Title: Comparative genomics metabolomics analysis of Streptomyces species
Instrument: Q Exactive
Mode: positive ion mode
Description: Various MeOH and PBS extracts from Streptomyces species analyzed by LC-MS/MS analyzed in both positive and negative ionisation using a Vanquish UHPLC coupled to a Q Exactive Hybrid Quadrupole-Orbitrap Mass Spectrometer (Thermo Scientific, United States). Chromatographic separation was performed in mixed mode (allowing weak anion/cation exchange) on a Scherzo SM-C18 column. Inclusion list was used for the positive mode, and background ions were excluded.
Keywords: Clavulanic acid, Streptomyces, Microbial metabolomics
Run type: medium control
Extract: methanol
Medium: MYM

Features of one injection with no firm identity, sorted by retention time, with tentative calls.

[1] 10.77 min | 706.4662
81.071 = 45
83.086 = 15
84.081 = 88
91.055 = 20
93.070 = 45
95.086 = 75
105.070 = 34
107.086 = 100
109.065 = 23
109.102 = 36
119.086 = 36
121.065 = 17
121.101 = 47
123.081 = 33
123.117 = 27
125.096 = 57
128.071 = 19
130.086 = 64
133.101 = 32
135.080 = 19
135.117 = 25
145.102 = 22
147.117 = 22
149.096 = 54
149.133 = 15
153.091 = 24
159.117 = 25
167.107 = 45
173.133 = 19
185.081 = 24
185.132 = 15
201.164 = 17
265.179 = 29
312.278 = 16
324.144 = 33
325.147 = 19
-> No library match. Candidate ion formulas, none certain: C36H69NO10P+ (95% of fragment height); C43H64NO7+ (95% of fragment height). By mass alone: 173.133 C13H17+, 159.117 C12H15+, 149.133 C11H17+, 149.096 C10H13O+, 145.102 C11H13+, 135.117 C10H15+, 135.080 C9H11O+, 133.101 C10H13+, 130.086 C6H12NO2+, 128.071 C6H10NO2+, 125.096 C8H13O+, 123.117 C9H15+, 123.081 C8H11O+, 121.101 C9H13+, 121.065 C8H9O+, 119.086 C9H11+, 109.102 C8H13+, 109.065 C7H9O+, 107.086 C8H11+, 105.070 C8H9+, 95.086 C7H11+, 93.070 C7H9+, 91.055 C7H7+, 84.081 C5H10N+, 83.086 C6H11+. Possible markers: 91.055 (benzyl or tropylium), 84.081 (lysine or pipecolate immonium).

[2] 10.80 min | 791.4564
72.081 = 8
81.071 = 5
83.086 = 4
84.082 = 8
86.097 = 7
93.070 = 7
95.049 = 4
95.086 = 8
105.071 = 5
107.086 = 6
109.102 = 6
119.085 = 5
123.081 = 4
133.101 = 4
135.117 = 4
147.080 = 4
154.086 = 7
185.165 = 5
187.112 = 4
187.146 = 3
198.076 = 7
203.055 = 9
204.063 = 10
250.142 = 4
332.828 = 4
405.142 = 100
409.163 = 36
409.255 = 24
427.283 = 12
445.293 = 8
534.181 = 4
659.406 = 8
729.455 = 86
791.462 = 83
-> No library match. No formula scored well. By mass alone: 154.086 C8H12NO2+, 119.085 C9H11+, 109.102 C8H13+, 107.086 C8H11+, 95.086 C7H11+, 93.070 C7H9+, 86.097 C5H12N+, 72.081 C4H10N+.

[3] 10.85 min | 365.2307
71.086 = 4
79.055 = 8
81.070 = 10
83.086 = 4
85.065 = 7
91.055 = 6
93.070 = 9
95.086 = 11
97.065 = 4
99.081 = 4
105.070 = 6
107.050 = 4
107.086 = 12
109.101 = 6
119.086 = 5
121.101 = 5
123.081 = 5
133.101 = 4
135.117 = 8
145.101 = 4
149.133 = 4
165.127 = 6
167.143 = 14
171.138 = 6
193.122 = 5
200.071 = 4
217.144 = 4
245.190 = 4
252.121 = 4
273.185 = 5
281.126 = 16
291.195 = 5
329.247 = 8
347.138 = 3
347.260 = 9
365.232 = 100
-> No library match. No formula scored well. By mass alone: 171.138 C10H19O2+, 167.143 C11H19O+, 165.127 C11H17O+, 149.133 C11H17+, 145.101 C11H13+, 135.117 C10H15+, 133.101 C10H13+, 123.081 C8H11O+, 121.101 C9H13+, 119.086 C9H11+, 109.101 C8H13+, 107.086 C8H11+, 107.050 C7H7O+, 105.070 C8H9+, 99.081 C6H11O+, 97.065 C6H9O+, 95.086 C7H11+, 93.070 C7H9+, 91.055 C7H7+, 85.065 C5H9O+, 83.086 C6H11+, 81.070 C6H9+, 79.055 C6H7+. Possible markers: 91.055 (benzyl or tropylium).

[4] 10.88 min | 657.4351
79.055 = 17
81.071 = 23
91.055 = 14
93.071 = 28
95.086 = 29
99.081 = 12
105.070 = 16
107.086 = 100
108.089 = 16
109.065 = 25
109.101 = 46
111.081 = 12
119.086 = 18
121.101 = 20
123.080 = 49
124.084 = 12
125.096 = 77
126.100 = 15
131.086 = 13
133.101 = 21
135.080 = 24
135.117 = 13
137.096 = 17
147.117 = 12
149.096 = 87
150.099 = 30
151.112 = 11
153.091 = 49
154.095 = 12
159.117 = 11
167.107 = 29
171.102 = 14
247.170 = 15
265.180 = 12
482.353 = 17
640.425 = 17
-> [M+H]+ of C39H60O8; a weak lead is C=CC=CCCC1OC2CCC3(C)OC4C(O)CC5(C)OC(CCC=C(C)C(C)=CC=O)C(C)CC5OC4CC3OC2CCC1(C)O or something close to it.
Ranked candidates for C39H60O8 [M+H]+: C=CC=CCCC1OC2CCC3(C)OC4C(O)CC5(C)OC(CCC=C(C)C(C)=CC=O)C(C)CC5OC4CC3OC2CCC1(C)O (17%); C=CC=CCCC1CC(C)(O)CC2OC3CC4OC5CC(C)C(CCC=C(C)C(C)=CC=O)OC5(C)CC(O)C4OC3(C)CCC2O1 (10%); not listed (73%)
Peak assignments: 79.055 C6H7+; 81.071 C6H9+; 91.055 C7H7+; 93.071 C7H9+; 95.086 C7H11+; 99.081 C6H11O+; 105.070 C8H9+; 107.086 C8H11+; 109.065 C7H9O+; 109.101 C8H13+; 111.081 C7H11O+; 119.086 C9H11+; 121.101 C9H13+; 123.080 C8H11O+; 125.096 C8H13O+; 131.086 C10H11+; 133.101 C10H13+; 135.080 C9H11O+; 135.117 C10H15+; 137.096 C9H13O+; 147.117 C11H15+; 149.096 C10H13O+; 151.112 C10H15O+; 153.091 C9H13O2+; 159.117 C12H15+; 167.107 C10H15O2+; 171.102 C9H15O3+; 247.170 C16H23O2+; 265.180 C16H25O3+

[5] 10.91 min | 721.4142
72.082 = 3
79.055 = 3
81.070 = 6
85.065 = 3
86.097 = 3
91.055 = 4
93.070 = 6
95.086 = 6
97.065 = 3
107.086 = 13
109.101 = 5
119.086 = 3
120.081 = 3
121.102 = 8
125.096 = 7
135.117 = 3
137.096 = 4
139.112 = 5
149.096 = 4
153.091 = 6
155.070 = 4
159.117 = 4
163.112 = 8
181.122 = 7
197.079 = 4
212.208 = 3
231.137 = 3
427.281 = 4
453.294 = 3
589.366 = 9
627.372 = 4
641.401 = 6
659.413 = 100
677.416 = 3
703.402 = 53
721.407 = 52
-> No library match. No formula scored well. By mass alone: 163.112 C11H15O+, 153.091 C9H13O2+, 125.096 C8H13O+, 121.102 C9H13+, 109.101 C8H13+, 107.086 C8H11+, 95.086 C7H11+, 93.070 C7H9+, 81.070 C6H9+.

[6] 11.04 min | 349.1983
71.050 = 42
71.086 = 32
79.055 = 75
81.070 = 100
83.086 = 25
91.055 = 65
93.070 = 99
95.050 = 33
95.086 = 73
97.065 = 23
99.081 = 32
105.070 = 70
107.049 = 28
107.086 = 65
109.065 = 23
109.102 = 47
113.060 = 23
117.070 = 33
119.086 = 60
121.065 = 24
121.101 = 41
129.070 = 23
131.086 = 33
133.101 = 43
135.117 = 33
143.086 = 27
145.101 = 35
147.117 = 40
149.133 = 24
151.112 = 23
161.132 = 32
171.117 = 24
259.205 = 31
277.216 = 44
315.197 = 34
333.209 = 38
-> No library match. No formula scored well. By mass alone: 171.117 C13H15+, 161.132 C12H17+, 151.112 C10H15O+, 149.133 C11H17+, 147.117 C11H15+, 145.101 C11H13+, 143.086 C11H11+, 135.117 C10H15+, 133.101 C10H13+, 131.086 C10H11+, 129.070 C10H9+, 121.101 C9H13+, 121.065 C8H9O+, 119.086 C9H11+, 117.070 C9H9+, 113.060 C6H9O2+, 109.102 C8H13+, 109.065 C7H9O+, 107.086 C8H11+, 107.049 C7H7O+, 105.070 C8H9+, 99.081 C6H11O+, 97.065 C6H9O+, 95.086 C7H11+, 95.050 C6H7O+, 93.070 C7H9+, 91.055 C7H7+, 83.086 C6H11+, 81.070 C6H9+, 79.055 C6H7+. Possible markers: 91.055 (benzyl or tropylium).

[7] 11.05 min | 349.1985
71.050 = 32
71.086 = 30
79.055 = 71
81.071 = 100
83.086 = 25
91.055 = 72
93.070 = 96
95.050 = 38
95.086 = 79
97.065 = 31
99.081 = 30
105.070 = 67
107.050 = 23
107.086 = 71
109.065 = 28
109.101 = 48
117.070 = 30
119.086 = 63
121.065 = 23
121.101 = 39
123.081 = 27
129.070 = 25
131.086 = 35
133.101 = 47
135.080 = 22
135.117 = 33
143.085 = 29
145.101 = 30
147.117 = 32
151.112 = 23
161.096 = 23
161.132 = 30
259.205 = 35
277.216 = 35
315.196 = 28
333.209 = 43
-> Ion formula probably C18H30NaO5+. This spectrum alone may not be enough to confirm it.
Peak assignments: 71.050 C4H7O+; 71.086 C5H11+; 79.055 C6H7+; 81.071 C6H9+; 83.086 C6H11+; 91.055 C7H7+; 93.070 C7H9+; 95.050 C6H7O+; 95.086 C7H11+; 97.065 C6H9O+; 99.081 C6H11O+; 105.070 C8H9+; 107.050 C7H7O+; 107.086 C8H11+; 109.065 C7H9O+; 109.101 C8H13+; 117.070 C9H9+; 119.086 C9H11+; 121.065 C8H9O+; 121.101 C9H13+; 123.081 C8H11O+; 129.070 C10H9+; 131.086 C10H11+; 133.101 C10H13+; 135.080 C9H11O+; 135.117 C10H15+; 143.085 C11H11+; 145.101 C11H13+; 147.117 C11H15+; 151.112 C10H15O+ (loss of C8H15NaO4); 161.096 C11H13O+ (loss of C7H17NaO4); 161.132 C12H17+ (loss of C6H13NaO5)

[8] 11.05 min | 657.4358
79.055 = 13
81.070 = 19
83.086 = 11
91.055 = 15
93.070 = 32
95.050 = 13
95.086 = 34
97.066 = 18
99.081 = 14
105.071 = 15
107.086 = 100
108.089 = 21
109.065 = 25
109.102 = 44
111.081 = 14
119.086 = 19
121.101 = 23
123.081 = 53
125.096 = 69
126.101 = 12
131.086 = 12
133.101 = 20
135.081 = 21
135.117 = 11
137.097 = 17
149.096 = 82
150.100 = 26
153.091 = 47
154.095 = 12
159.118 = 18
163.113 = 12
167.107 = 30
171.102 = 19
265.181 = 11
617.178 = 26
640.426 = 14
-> [M+H]+ of C39H60O8; a weak lead is C=CC=CCCC1OC2CCC3(C)OC4C(O)CC5(C)OC(CCC=C(C)C(C)=CC=O)C(C)CC5OC4CC3OC2CCC1(C)O or something close to it.
Ranked candidates for C39H60O8 [M+H]+: C=CC=CCCC1OC2CCC3(C)OC4C(O)CC5(C)OC(CCC=C(C)C(C)=CC=O)C(C)CC5OC4CC3OC2CCC1(C)O (17%); C=CC=CCCC1CC(C)(O)CC2OC3CC4OC5CC(C)C(CCC=C(C)C(C)=CC=O)OC5(C)CC(O)C4OC3(C)CCC2O1 (10%); not listed (73%)
Peak assignments: 79.055 C6H7+; 81.070 C6H9+; 83.086 C6H11+; 91.055 C7H7+; 93.070 C7H9+; 95.050 C6H7O+; 95.086 C7H11+; 97.066 C6H9O+; 99.081 C6H11O+; 105.071 C8H9+; 107.086 C8H11+; 109.065 C7H9O+; 109.102 C8H13+; 111.081 C7H11O+; 119.086 C9H11+; 121.101 C9H13+; 123.081 C8H11O+; 125.096 C8H13O+; 131.086 C10H11+; 133.101 C10H13+; 135.081 C9H11O+; 135.117 C10H15+; 137.097 C9H13O+; 149.096 C10H13O+; 153.091 C9H13O2+; 159.118 C12H15+; 163.113 C11H15O+; 167.107 C10H15O2+; 171.102 C9H15O3+; 265.181 C16H25O3+

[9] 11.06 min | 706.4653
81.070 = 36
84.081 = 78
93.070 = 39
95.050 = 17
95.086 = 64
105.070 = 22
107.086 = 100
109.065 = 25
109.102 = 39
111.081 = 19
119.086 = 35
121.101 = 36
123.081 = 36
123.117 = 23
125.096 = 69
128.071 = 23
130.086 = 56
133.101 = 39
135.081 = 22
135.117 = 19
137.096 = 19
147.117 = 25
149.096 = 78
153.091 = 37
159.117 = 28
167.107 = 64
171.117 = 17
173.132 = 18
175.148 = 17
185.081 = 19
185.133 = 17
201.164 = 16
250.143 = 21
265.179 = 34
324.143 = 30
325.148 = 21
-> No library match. Candidate ion formulas, none certain: C36H69NO10P+ (96% of fragment height). Under C36H69NO10P+: fragment formulas: 201.164 C15H21+, 185.133 C14H17+, 185.081 C9H13O4+, 175.148 C13H19+, 173.132 C13H17+, 171.117 C13H15+, 167.107 C10H15O2+, 159.117 C12H15+, 153.091 C9H13O2+, 149.096 C10H13O+, 147.117 C11H15+, 137.096 C9H13O+, 135.117 C10H15+, 135.081 C9H11O+, 133.101 C10H13+, 130.086 C6H12NO2+, 128.071 C6H10NO2+, 125.096 C8H13O+, 123.117 C9H15+, 123.081 C8H11O+, 121.101 C9H13+, 119.086 C9H11+, 111.081 C7H11O+, 109.102 C8H13+, 109.065 C7H9O+, 107.086 C8H11+, 105.070 C8H9+, 95.086 C7H11+, 95.050 C6H7O+, 93.070 C7H9+, 84.081 C5H10N+, 81.070 C6H9+.

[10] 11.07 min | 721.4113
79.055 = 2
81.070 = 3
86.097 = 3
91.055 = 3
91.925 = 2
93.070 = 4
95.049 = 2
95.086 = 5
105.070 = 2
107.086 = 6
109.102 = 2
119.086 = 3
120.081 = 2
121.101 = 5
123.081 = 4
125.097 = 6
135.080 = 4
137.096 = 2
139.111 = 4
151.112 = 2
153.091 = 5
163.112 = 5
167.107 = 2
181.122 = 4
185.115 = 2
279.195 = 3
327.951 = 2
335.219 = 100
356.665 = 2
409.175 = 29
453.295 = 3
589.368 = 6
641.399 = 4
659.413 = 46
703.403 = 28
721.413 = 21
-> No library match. No formula scored well. Precursor loses H2O to 703.403. By mass alone: 125.097 C8H13O+, 107.086 C8H11+.

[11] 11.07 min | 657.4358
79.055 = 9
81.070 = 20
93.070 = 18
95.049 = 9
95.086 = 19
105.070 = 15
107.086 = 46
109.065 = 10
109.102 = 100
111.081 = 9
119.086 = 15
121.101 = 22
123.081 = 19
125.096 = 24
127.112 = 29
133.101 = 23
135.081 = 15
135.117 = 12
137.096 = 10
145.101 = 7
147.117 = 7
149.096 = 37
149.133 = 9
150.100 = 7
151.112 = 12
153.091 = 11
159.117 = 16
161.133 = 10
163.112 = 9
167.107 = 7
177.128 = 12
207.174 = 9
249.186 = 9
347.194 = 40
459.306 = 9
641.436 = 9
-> C39H61O8+; most likely C39H60O8 as [M+H]+. No structure assigned.
Ranked candidates for C39H60O8 [M+H]+: C=CC=CCCC1OC2CCC3(C)OC4C(O)CC5(C)OC(CCC=C(C)C(C)=CC=O)C(C)CC5OC4CC3OC2CCC1(C)O (16%); C=CC=CCCC1CC(C)(O)CC2OC3CC4OC5CC(C)C(CCC=C(C)C(C)=CC=O)OC5(C)CC(O)C4OC3(C)CCC2O1 (10%); not listed (74%)
Peak assignments: 79.055 C6H7+; 81.070 C6H9+; 93.070 C7H9+; 95.049 C6H7O+; 95.086 C7H11+; 105.070 C8H9+; 107.086 C8H11+; 109.065 C7H9O+; 109.102 C8H13+; 111.081 C7H11O+; 119.086 C9H11+; 121.101 C9H13+; 123.081 C8H11O+; 125.096 C8H13O+; 127.112 C8H15O+; 133.101 C10H13+; 135.081 C9H11O+; 135.117 C10H15+; 137.096 C9H13O+; 145.101 C11H13+; 147.117 C11H15+; 149.096 C10H13O+; 149.133 C11H17+; 151.112 C10H15O+; 153.091 C9H13O2+; 159.117 C12H15+; 161.133 C12H17+; 163.112 C11H15O+; 167.107 C10H15O2+; 177.128 C12H17O+; 207.174 C14H23O+; 249.186 C16H25O2+

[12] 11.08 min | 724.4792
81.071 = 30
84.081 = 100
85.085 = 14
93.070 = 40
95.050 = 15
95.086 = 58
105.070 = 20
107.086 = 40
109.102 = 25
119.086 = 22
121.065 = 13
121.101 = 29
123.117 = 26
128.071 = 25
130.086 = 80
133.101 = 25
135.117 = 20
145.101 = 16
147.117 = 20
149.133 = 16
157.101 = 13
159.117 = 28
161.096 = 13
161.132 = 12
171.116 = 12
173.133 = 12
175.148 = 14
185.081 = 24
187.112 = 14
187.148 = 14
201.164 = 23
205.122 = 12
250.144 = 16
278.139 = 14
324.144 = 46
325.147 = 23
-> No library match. Candidate ion formulas, none certain: C43H66NO8+ (100% of fragment height). By mass alone: 173.133 C13H17+, 161.132 C12H17+, 159.117 C12H15+, 157.101 C12H13+, 149.133 C11H17+, 147.117 C11H15+, 145.101 C11H13+, 135.117 C10H15+, 133.101 C10H13+, 130.086 C6H12NO2+, 128.071 C6H10NO2+, 123.117 C9H15+, 121.101 C9H13+, 121.065 C8H9O+, 119.086 C9H11+, 109.102 C8H13+, 107.086 C8H11+, 105.070 C8H9+, 95.086 C7H11+, 95.050 C6H7O+, 93.070 C7H9+, 84.081 C5H10N+, 81.071 C6H9+. Possible markers: 84.081 (lysine or pipecolate immonium).

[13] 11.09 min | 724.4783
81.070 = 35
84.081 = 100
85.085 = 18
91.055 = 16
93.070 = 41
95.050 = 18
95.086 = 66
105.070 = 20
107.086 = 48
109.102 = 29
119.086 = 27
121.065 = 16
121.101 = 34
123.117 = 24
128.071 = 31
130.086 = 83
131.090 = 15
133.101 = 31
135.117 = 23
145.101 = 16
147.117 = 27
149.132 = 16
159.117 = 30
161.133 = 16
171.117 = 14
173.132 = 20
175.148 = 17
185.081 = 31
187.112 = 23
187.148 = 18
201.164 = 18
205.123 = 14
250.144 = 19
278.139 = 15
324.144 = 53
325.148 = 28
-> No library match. Candidate ion formulas, none certain: C43H66NO8+ (96% of fragment height). The first would be C43H65NO8 as [M+H]+. Under C43H66NO8+: fragments: 324.144 C16H22NO6+, 278.139 C15H20NO4+, 250.144 C14H20NO3+, 205.123 C13H17O2+, 201.164 C15H21+, 187.148 C14H19+, 187.112 C13H15O+, 185.081 C9H13O4+, 175.148 C13H19+, 173.132 C13H17+, 171.117 C13H15+, 161.133 C12H17+, 159.117 C12H15+, 149.132 C11H17+, 147.117 C11H15+, 145.101 C11H13+, 135.117 C10H15+, 133.101 C10H13+, 130.086 C6H12NO2+, 128.071 C6H10NO2+, 123.117 C9H15+, 121.101 C9H13+, 121.065 C8H9O+, 119.086 C9H11+, 109.102 C8H13+, 107.086 C8H11+, 105.070 C8H9+, 95.086 C7H11+, 95.050 C6H7O+, 93.070 C7H9+, 91.055 C7H7+, 84.081 C5H10N+, 81.070 C6H9+.

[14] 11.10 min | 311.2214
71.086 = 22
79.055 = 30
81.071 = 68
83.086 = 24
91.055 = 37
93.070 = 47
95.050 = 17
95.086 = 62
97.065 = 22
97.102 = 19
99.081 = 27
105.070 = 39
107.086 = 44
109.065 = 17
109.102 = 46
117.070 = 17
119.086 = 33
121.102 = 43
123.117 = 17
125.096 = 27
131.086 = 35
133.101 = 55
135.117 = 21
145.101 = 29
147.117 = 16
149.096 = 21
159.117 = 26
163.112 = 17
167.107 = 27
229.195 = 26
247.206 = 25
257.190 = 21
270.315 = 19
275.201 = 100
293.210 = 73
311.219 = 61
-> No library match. No formula scored well. Precursor loses 2 H2O to 275.201, 3 H2O to 257.190, CH2O2 + H2O to 247.206. By mass alone: 163.112 C11H15O+, 149.096 C10H13O+, 147.117 C11H15+, 135.117 C10H15+, 133.101 C10H13+, 125.096 C8H13O+, 123.117 C9H15+, 121.102 C9H13+, 119.086 C9H11+, 109.102 C8H13+, 109.065 C7H9O+, 107.086 C8H11+, 105.070 C8H9+, 99.081 C6H11O+, 97.102 C7H13+, 97.065 C6H9O+, 95.086 C7H11+, 95.050 C6H7O+, 93.070 C7H9+, 91.055 C7H7+, 83.086 C6H11+, 81.071 C6H9+, 79.055 C6H7+. Possible markers: 91.055 (benzyl or tropylium).

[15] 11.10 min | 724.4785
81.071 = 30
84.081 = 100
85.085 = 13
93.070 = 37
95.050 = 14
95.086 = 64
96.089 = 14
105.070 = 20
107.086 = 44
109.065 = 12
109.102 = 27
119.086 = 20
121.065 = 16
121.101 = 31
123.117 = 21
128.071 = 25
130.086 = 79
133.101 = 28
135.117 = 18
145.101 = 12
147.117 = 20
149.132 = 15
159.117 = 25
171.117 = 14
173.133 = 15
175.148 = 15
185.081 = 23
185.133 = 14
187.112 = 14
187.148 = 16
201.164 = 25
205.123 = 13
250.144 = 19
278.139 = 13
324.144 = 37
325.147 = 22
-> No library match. Candidate ion formulas, none certain: C43H66NO8+ (100% of fragment height). The first would be C43H65NO8 as [M+H]+. Under C43H66NO8+: peaks explained: 324.144 C16H22NO6+, 278.139 C15H20NO4+, 250.144 C14H20NO3+, 205.123 C13H17O2+, 201.164 C15H21+, 187.148 C14H19+, 187.112 C13H15O+, 185.133 C14H17+, 185.081 C9H13O4+, 175.148 C13H19+, 173.133 C13H17+, 171.117 C13H15+, 159.117 C12H15+, 149.132 C11H17+, 147.117 C11H15+, 145.101 C11H13+, 135.117 C10H15+, 133.101 C10H13+, 130.086 C6H12NO2+, 128.071 C6H10NO2+, 123.117 C9H15+, 121.101 C9H13+, 121.065 C8H9O+, 119.086 C9H11+, 109.102 C8H13+, 109.065 C7H9O+, 107.086 C8H11+, 105.070 C8H9+, 95.086 C7H11+, 95.050 C6H7O+, 93.070 C7H9+, 84.081 C5H10N+, 81.071 C6H9+.

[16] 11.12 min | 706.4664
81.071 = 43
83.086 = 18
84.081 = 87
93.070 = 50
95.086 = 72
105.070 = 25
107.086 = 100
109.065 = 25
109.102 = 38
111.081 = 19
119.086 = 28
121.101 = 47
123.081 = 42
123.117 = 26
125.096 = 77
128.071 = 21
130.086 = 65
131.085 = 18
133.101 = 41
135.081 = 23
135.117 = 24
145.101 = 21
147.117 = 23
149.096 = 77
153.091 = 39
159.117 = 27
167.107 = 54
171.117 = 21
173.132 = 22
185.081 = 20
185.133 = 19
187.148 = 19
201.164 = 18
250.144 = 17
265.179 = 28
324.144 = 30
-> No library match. Candidate ion formulas, none certain: C36H69NO10P+ (96% of fragment height); C43H64NO7+ (96% of fragment height). By mass alone: 171.117 C13H15+, 159.117 C12H15+, 149.096 C10H13O+, 147.117 C11H15+, 145.101 C11H13+, 135.117 C10H15+, 135.081 C9H11O+, 133.101 C10H13+, 130.086 C6H12NO2+, 128.071 C6H10NO2+, 125.096 C8H13O+, 123.117 C9H15+, 123.081 C8H11O+, 121.101 C9H13+, 119.086 C9H11+, 111.081 C7H11O+, 109.102 C8H13+, 109.065 C7H9O+, 107.086 C8H11+, 105.070 C8H9+, 95.086 C7H11+, 93.070 C7H9+, 84.081 C5H10N+, 81.071 C6H9+. Possible markers: 84.081 (lysine or pipecolate immonium).
